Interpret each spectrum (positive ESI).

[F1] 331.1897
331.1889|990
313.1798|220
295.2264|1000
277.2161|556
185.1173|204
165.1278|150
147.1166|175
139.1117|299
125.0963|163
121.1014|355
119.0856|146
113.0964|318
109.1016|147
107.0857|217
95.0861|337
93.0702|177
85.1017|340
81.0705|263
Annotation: Mass differences fit H2O to 313.1798. Fragments with one fitting formula: 165.1278 C11H17O+, 139.1117 C9H15O+, 125.0963 C8H13O+, 121.1014 C9H13+, 119.0856 C9H11+, 113.0964 C7H13O+, 109.1016 C8H13+, 107.0857 C8H11+, 95.0861 C7H11+, 93.0702 C7H9+, 85.1017 C6H13+, 81.0705 C6H9+. Observed at 8.3 min.

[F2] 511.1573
511.1572|924 (C25H28NaO10+ (precursor))
493.3347|128
453.1170|47 (C22H22NaO9+ (C3H6O lost))
305.0991|55
287.0888|43 (C14H16NaO5+)
265.1068|480 (C14H17O5+)
247.0571|58
207.0651|613 (C11H11O4+)
189.0546|49 (C11H9O3+)
161.0596|51 (C10H9O2+)
149.0233|1000 (C8H5O3+)
Annotation: [M+Na]+ of C25H28O10; a weak lead is CC(O)COC(=O)c1ccc(C(=O)OCC(C)OC(=O)c2ccc(C(=O)OCC(C)O)cc2)cc1 or something close to it. Confidence 0.50. Observed at 8.3 min.
Chance of each structure for C25H28O10 [M+Na]+: 0.25 CC(O)COC(=O)c1ccc(C(=O)OCC(C)OC(=O)c2ccc(C(=O)OCC(C)O)cc2)cc1; 0.06 CC(O)COC(=O)c1ccccc1C(=O)OCC(C)OC(=O)c1ccccc1C(=O)OCC(C)O (in silico); 0.69 not listed

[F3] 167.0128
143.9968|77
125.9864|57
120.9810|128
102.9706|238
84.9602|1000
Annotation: Reads as inorganic or metal-containing ion. Confidence 0.80. Observed at 8.3 min.

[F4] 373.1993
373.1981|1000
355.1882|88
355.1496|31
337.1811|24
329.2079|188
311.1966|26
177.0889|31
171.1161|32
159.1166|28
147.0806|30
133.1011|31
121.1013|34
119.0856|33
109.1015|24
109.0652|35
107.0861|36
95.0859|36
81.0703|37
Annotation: Fragments with one fitting formula: 133.1011 C10H13+, 121.1013 C9H13+, 119.0856 C9H11+, 109.1015 C8H13+, 109.0652 C7H9O+, 107.0861 C8H11+, 95.0859 C7H11+, 81.0703 C6H9+. Observed at 8.3 min.

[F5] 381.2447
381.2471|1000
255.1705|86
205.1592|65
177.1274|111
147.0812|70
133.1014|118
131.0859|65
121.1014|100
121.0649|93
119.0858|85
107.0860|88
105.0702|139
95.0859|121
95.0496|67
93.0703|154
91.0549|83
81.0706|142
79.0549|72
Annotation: Ranked ion formulas (unconfirmed): C22H37O3S+, score 0.18. Fragments with one fitting formula: 133.1014 C10H13+, 131.0859 C10H11+, 121.1014 C9H13+, 121.0649 C8H9O+, 119.0858 C9H11+, 107.0860 C8H11+, 105.0702 C8H9+, 95.0859 C7H11+, 95.0496 C6H7O+, 93.0703 C7H9+, 91.0549 C7H7+, 81.0706 C6H9+, 79.0549 C6H7+. Often a marker: 91.0549 (benzyl or tropylium); isomers are possible. Observed at 8.4 min.

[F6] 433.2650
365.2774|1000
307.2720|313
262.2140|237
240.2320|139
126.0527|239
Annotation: Ranked ion formulas (unconfirmed): C19H37N4O7+, score 0.21. Observed at 8.5 min.

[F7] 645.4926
537.4305|338
519.4206|427
369.3513|407
149.1326|528 (C11H17+)
145.1009|467 (C11H13+)
135.1169|668 (C10H15+)
133.1012|417 (C10H13+)
131.0856|344 (C10H11+)
123.1170|365 (C9H15+)
121.1014|888 (C9H13+)
119.0856|391 (C9H11+)
109.1015|550 (C8H13+)
107.0858|372 (C8H11+)
105.0701|452 (C8H9+)
95.0861|1000 (C7H11+)
93.0703|549 (C7H9+)
81.0704|921 (C6H9+)
79.0549|341 (C6H7+)
Annotation: Best ion formula, uncertain: C36H69O9+. Another ion of the same compound would help confirm this. Confidence 0.69. Observed at 8.5 min.

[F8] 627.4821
519.4190|312
369.3508|373
159.1165|326 (C12H15+)
149.1325|446 (C11H17+)
147.1166|479 (C11H15+)
145.1009|404 (C11H13+)
135.1169|738 (C10H15+)
133.1011|477 (C10H13+)
131.0856|349 (C10H11+)
121.1013|923 (C9H13+)
119.0857|446 (C9H11+)
109.1014|541 (C8H13+)
107.0860|469 (C8H11+)
105.0701|665 (C8H9+)
95.0859|1000 (C7H11+)
93.0703|510 (C7H9+)
81.0704|996 (C6H9+)
79.0549|451 (C6H7+)
Annotation: Likely formula C36H66O8 ([M+H]+, ion C36H67O8+). Confidence 0.83. Observed at 8.5 min.

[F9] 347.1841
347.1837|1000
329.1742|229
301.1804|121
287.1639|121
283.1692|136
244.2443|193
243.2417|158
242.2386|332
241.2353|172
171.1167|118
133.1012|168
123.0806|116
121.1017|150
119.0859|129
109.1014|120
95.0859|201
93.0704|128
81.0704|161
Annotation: Mass differences fit H2O to 329.1742, CH2O2 to 301.1804, C2H4O2 to 287.1639, CH2O2 + H2O to 283.1692. Fragments with one fitting formula: 171.1167 C13H15+, 133.1012 C10H13+, 123.0806 C8H11O+, 121.1017 C9H13+, 119.0859 C9H11+, 109.1014 C8H13+, 95.0859 C7H11+, 93.0704 C7H9+, 81.0704 C6H9+. Observed at 8.5 min.

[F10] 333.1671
333.1674|1000 (C17H26NaO5+ (precursor))
315.1964|109
315.1593|79
287.2004|44
269.1540|47
213.1279|41 (C15H17O+ (C2H9NaO4 lost))
185.1327|50 (C14H17+ (C3H9NaO5 lost))
171.1170|41 (C13H15+ (C4H11NaO5 lost))
159.1168|40 (C12H15+ (C5H11NaO5 lost))
145.1014|42 (C11H13+ (C6H13NaO5 lost))
133.1018|55 (C10H13+)
131.0861|43 (C10H11+)
121.1015|43 (C9H13+)
119.0859|54 (C9H11+)
107.0859|39 (C8H11+)
105.0705|42 (C8H9+)
95.0861|64 (C7H11+)
81.0705|45 (C6H9+)
Annotation: Best ion formula, uncertain: C17H26NaO5+. Confidence 0.61. Observed at 8.5 min.

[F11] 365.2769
309.2782|1000 (C18H38NaO2+ (CN2O lost))
308.2754|218
307.2722|240 (C17H36N2NaO+ (C2H2O2 lost))
264.2201|625 (C16H28N2O+•)
263.2166|338
262.2141|147 (C15H29NNaO+ (C4H9NO2 lost))
242.2383|433
241.2356|220
240.2319|126 (C15H30NO+ (C4H8NNaO2 lost))
149.0964|100 (C10H13O+)
135.0803|109 (C9H11O+)
128.0572|171
127.0563|307
126.0527|613 (C4H9NNaO2+)
109.0651|130 (C7H9O+)
107.0858|106 (C8H11+)
95.0861|102 (C7H11+)
91.0546|101 (C7H7+)
Annotation: [M+Na]+ of C19H38N2O3; a weak lead is Lauramidopropyl betaine, CCCCCCCCCCCC(=O)NCCC[N+](C)(C)CC(=O)[O-] or something close to it. Likely class: Carboxylic acids and derivatives. Confidence 0.61. Observed at 8.6 min.
Chance of each structure for C19H38N2O3 [M+Na]+: 0.61 Lauramidopropyl betaine, CCCCCCCCCCCC(=O)NCCC[N+](C)(C)CC(=O)[O-]; 0.39 not listed

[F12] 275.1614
275.1623|1000 (C15H24NaO3+ (precursor))
257.1528|54 (C15H22NaO2+ (H2O lost))
257.1161|26
229.1590|38
215.1431|275 (C15H19O+ (H5NaO2 lost))
210.9506|62
197.1323|25 (C15H17+ (H7NaO3 lost))
159.1174|28 (C12H15+ (C3H9NaO3 lost))
159.0806|34
157.1009|31 (C12H13+ (C3H11NaO3 lost))
145.1012|28 (C11H13+ (C4H11NaO3 lost))
133.1015|38 (C10H13+ (C5H11NaO3 lost))
121.1013|27 (C9H13+ (C6H11NaO3 lost))
109.0651|25 (C7H9O+ (C8H15NaO2 lost))
107.0860|34 (C8H11+ (C7H13NaO3 lost))
95.0859|26 (C7H11+ (C8H13NaO3 lost))
93.0704|31 (C7H9+ (C8H15NaO3 lost))
81.0704|30 (C6H9+ (C9H15NaO3 lost))
Annotation: Likely formula C15H24O3 ([M+Na]+, ion C15H24NaO3+). Confidence 0.79. Observed at 8.6 min.

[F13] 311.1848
311.1852|629 (C17H27O5+ (precursor))
293.1751|281 (C17H25O4+ (H2O lost))
275.1643|273 (C17H23O3+ (2 H2O lost))
265.1800|327 (C16H25O3+ (CH2O2 lost))
255.1226|310 (C13H19O5+ (C4H8 lost))
237.1120|858 (C13H17O4+ (C4H10O lost))
225.1122|133 (C12H17O4+ (C5H10O lost))
209.1171|1000 (C12H17O3+ (C5H10O2 lost))
195.1380|922 (C12H19O2+ (C5H8O3 lost))
191.1065|153 (C12H15O2+ (C5H12O3 lost))
167.1430|129 (C11H19O+ (C6H8O4 lost))
165.0909|123 (C10H13O2+ (C7H14O3 lost))
153.0546|295 (C8H9O3+ (C9H18O2 lost))
151.1479|137 (C11H19+ (C6H8O5 lost))
149.1325|176 (C11H17+ (C6H10O5 lost))
139.0753|200 (C8H11O2+ (C9H16O3 lost))
109.1015|287 (C8H13+)
95.0859|118 (C7H11+)
Annotation: The ion is C17H27O5+. This scan alone may not settle the call. Confidence 0.94. Observed at 8.6 min.

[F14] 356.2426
321.1696|217
315.1560|953
315.1191|185
311.1859|348 (C17H27O5+ (C2H7N lost))
303.1599|138
293.1743|372
275.1650|171 (C17H23O3+ (C2H11NO2 lost))
265.1793|179
237.1120|325
219.1744|1000 (C15H23O+ (C4H11NO4 lost))
209.1181|307 (C12H17O3+ (C7H17NO2 lost))
195.1382|166 (C12H19O2+ (C7H15NO3 lost))
138.0914|165
121.1015|181 (C9H13+)
117.0548|151 (C5H9O3+)
107.0859|140 (C8H11+)
97.0655|136 (C6H9O+)
95.0863|180 (C7H11+)
Annotation: Likely formula C19H30O5 ([M+NH4]+, ion C19H34NO5+). This scan alone may not settle the call. Confidence 0.87. Observed at 8.6 min.

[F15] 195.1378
195.1383|686 (C12H19O2+ (precursor))
177.1278|135 (C12H17O+ (H2O lost))
167.1429|276 (C11H19O+ (CO lost))
149.1324|320 (C11H17+ (CH2O2 lost))
149.0961|150 (C10H13O+ (C2H6O lost))
139.0751|442 (C8H11O2+ (C4H8 lost))
135.1168|250 (C10H15+ (C2H4O2 lost))
135.0805|266 (C9H11O+ (C3H8O lost))
133.0855|286
127.0756|183 (C7H11O2+ (C5H8 lost))
121.1017|219 (C9H13+ (C3H6O2 lost))
111.0806|311 (C7H11O+ (C5H8O lost))
109.1015|478 (C8H13+ (C4H6O2 lost))
107.0860|219 (C8H11+ (C4H8O2 lost))
95.0861|225 (C7H11+ (C5H8O2 lost))
93.0704|304 (C7H9+ (C5H10O2 lost))
89.0602|1000
81.0704|168 (C6H9+ (C6H10O2 lost))
Annotation: Likely formula C12H18O2 ([M+H]+, ion C12H19O2+). Confidence 0.74. Observed at 8.6 min.

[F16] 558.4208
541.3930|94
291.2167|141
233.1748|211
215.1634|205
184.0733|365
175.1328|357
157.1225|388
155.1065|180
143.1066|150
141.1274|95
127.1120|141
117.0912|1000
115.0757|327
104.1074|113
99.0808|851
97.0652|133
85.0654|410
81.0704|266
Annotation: Fragments with one fitting formula: 157.1225 C9H17O2+, 143.1066 C8H15O2+, 141.1274 C9H17O+, 127.1120 C8H15O+, 117.0912 C6H13O2+, 115.0757 C6H11O2+, 104.1074 C5H14NO+, 99.0808 C6H11O+, 97.0652 C6H9O+, 85.0654 C5H9O+, 81.0704 C6H9+. Observed at 8.6 min.

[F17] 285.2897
285.2897|479 (C17H37N2O+ (precursor))
259.1279|177
240.2320|1000 (C15H30NO+ (C2H7N lost))
Annotation: Likely N-[3-(Dimethylamino)propyl]dodecanamide, CCCCCCCCCCCC(=O)NCCCN(C)C or a close isomer (C17H36N2O, [M+H]+). Likely class: Fatty Acyls. Confidence 0.87. Observed at 8.7 min.
Chance of each structure for C17H36N2O [M+H]+: 0.87 N-[3-(Dimethylamino)propyl]dodecanamide, CCCCCCCCCCCC(=O)NCCCN(C)C; 0.13 not listed

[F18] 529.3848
529.3864|1000 (C28H53N2O7+ (precursor))
482.3828|278
347.6917|44
342.2629|303
237.1118|45 (C13H17O4+)
184.0736|62
169.1442|42
140.1432|681 (C9H18N+)
123.1170|325 (C9H15+)
109.1010|71 (C8H13+)
107.0854|43 (C8H11+)
101.0602|87 (C5H9O2+)
95.0860|74 (C7H11+)
85.0288|68 (C4H5O2+)
84.0813|76 (C5H10N+)
83.0861|171 (C6H11+)
83.0498|46 (C5H7O+)
81.0704|118 (C6H9+)
Annotation: Best ion formula, uncertain: C28H53N2O7+. Confidence 0.58. Observed at 8.8 min.

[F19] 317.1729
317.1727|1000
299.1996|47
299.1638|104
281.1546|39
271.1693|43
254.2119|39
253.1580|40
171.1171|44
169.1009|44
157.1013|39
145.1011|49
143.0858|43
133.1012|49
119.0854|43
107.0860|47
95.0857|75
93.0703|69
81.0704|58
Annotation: Mass differences fit H2O to 299.1638, CH2O2 to 271.1693, CH2O2 + H2O to 253.1580. Fragments with one fitting formula: 157.1013 C12H13+, 145.1011 C11H13+, 133.1012 C10H13+, 119.0854 C9H11+, 107.0860 C8H11+, 95.0857 C7H11+, 93.0703 C7H9+, 81.0704 C6H9+. Observed at 8.9 min.

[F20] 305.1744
305.1753|1000 (C18H25O4+ (precursor))
287.1637|293
259.1680|173
247.1328|93 (C15H19O3+ (C3H6O lost))
245.1531|167
227.1432|114 (C16H19O+ (C2H6O3 lost))
201.1278|108 (C14H17O+ (C4H8O3 lost))
185.1325|104 (C14H17+ (C4H8O4 lost))
161.0961|133 (C11H13O+ (C7H12O3 lost))
159.1169|147 (C12H15+ (C6H10O4 lost))
151.0753|125 (C9H11O2+ (C9H14O2 lost))
149.0961|101 (C10H13O+ (C8H12O3 lost))
133.1012|100 (C10H13+ (C8H12O4 lost))
119.0856|98 (C9H11+ (C9H14O4 lost))
109.0649|174 (C7H9O+ (C11H16O3 lost))
107.0857|157 (C8H11+ (C10H14O4 lost))
95.0861|106 (C7H11+)
83.0861|92 (C6H11+)
Annotation: The ion is C18H25O4+. Confidence 1.00. Observed at 8.9 min.

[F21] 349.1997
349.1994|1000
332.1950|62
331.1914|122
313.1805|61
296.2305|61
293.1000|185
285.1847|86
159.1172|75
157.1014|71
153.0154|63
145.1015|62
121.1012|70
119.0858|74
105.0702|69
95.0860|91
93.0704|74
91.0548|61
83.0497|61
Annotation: Mass differences fit H2O to 331.1914, 2 H2O to 313.1805, CH2O2 + H2O to 285.1847. Fragments with one fitting formula: 159.1172 C12H15+, 157.1014 C12H13+, 145.1015 C11H13+, 121.1012 C9H13+, 119.0858 C9H11+, 105.0702 C8H9+, 95.0860 C7H11+, 93.0704 C7H9+, 91.0548 C7H7+, 83.0497 C5H7O+. Often a marker: 91.0548 (benzyl or tropylium); isomers are possible. Observed at 8.9 min.

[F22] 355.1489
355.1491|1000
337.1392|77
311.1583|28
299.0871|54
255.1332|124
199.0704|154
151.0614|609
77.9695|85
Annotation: Ranked ion formulas (unconfirmed): C15H20N6NaO3+, score 0.11; C10H24N6O6P+, score 0.11. Mass differences fit H2O to 337.1392. Fragments with one fitting formula: 151.0614 C6H7N4O+. Observed at 9.1 min.

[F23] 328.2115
311.1848|276
293.1746|330 (C17H25O4+ (H2O + NH3 lost))
275.1638|277
265.1796|132 (C16H25O3+ (CH5NO2 lost))
255.1228|167 (C13H19O5+ (C4H11N lost))
247.1693|104 (C16H23O2+ (CH7NO3 lost))
237.1120|582
229.1587|152 (C16H21O+ (CH9NO4 lost))
219.1020|57
209.1172|750 (C12H17O3+ (C5H13NO2 lost))
201.1643|65 (C15H21+ (C2H9NO5 lost))
199.0600|835 (C9H11O5+ (C8H19N lost))
191.1065|121
181.0495|1000
163.1117|55 (C11H15O+ (C6H15NO4 lost))
153.0547|79 (C8H9O3+ (C9H21NO2 lost))
149.0960|186 (C10H13O+ (C7H17NO4 lost))
139.0390|718 (C7H7O3+ (C10H23NO2 lost))
Annotation: Likely formula C17H26O5 ([M+NH4]+, ion C17H30NO5+). Confidence 0.84. Observed at 9.1 min.

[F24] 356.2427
311.1852|428 (C17H27O5+ (C2H7N lost))
293.1747|206 (C17H25O4+ (C2H9NO lost))
255.1225|285 (C13H19O5+ (C6H15N lost))
237.1121|1000
209.1172|791 (C12H17O3+ (C7H17NO2 lost))
153.0545|41 (C8H9O3+)
151.0616|56
Annotation: Likely formula C19H30O5 ([M+NH4]+, ion C19H34NO5+). Confidence 0.87. Observed at 9.1 min.

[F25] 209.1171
209.1173|1000 (C12H17O3+ (precursor))
191.1066|268 (C12H15O2+ (H2O lost))
181.1223|307 (C11H17O2+ (CO lost))
163.1118|152 (C11H15O+ (CH2O2 lost))
153.0547|299 (C8H9O3+ (C4H8 lost))
149.0962|98 (C10H13O+ (C2H4O2 lost))
145.0004|98
143.9969|178
125.9864|119
125.0599|217 (C7H9O2+ (C5H8O lost))
121.1015|83 (C9H13+ (C3H4O3 lost))
111.0444|263 (C6H7O2+ (C6H10O lost))
109.0288|93 (C6H5O2+ (C6H12O lost))
107.0859|84 (C8H11+ (C4H6O3 lost))
102.9707|167
85.9637|132
84.9603|749
83.0497|158 (C5H7O+ (C7H10O2 lost))
Annotation: The ion is C12H17O3+. Confidence 0.99. Observed at 9.2 min.

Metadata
Source given for the study: environmental samples
MS platform: Q Exactive
Preparation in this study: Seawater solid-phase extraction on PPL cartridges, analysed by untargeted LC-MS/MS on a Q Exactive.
Material: coastal sea water DOM
Extract: PPL solid-phase extraction
Dataset: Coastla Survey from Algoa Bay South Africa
